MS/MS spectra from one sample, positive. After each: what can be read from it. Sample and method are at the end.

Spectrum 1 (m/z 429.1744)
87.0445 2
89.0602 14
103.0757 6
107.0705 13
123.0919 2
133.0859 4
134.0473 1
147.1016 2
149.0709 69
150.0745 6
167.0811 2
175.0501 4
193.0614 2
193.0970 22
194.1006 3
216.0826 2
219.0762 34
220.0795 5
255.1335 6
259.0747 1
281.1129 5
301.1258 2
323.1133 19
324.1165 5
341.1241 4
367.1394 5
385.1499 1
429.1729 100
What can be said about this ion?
Composition C18H30NaO10+; not identified further. This ion alone may not settle the call. RT = 3.2 min

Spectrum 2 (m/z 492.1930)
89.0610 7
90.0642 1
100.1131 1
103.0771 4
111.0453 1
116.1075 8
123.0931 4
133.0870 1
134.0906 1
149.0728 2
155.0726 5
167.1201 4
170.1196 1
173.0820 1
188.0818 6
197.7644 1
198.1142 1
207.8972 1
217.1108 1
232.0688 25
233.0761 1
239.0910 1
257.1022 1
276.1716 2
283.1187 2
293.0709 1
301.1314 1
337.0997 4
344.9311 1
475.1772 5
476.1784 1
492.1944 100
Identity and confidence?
Small ions: 167.1201 C9H15N2O+, 123.0931 C7H11N2+, 103.0771 C5H11O2+, 89.0610 C4H9O2+. Possible markers: 89.0610 (polyethylene glycol unit). Tentative formulas, best first: C18H30N5O11+ 0.11. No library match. RT = 3.2 min

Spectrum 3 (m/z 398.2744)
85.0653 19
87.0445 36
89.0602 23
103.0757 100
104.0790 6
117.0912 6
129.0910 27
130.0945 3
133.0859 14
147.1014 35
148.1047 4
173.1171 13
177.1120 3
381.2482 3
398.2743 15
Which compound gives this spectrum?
Tentatively C=CCOCCOCCOCCOCCOCCOCCOCCOC (C18H36O8, [M+NH4]+). (p = 0.69). RT = 3.2 min.
Annotated peaks: 85.0653 = C5H9O+ | 87.0445 = C4H7O2+ | 89.0602 = C4H9O2+ | 103.0757 = C5H11O2+ | 117.0912 = C6H13O2+ | 129.0910 = C7H13O2+ | 147.1014 = C7H15O3+ | 173.1171 = C9H17O3+ | 398.2743 = precursor
Candidates for C18H36O8 [M+NH4]+, with the chance of each: 0.69 C=CCOCCOCCOCCOCCOCCOCCOCCOC | 0.31 something else

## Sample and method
Source: Homo sapiens
MS platform: Q Exactive
Preparation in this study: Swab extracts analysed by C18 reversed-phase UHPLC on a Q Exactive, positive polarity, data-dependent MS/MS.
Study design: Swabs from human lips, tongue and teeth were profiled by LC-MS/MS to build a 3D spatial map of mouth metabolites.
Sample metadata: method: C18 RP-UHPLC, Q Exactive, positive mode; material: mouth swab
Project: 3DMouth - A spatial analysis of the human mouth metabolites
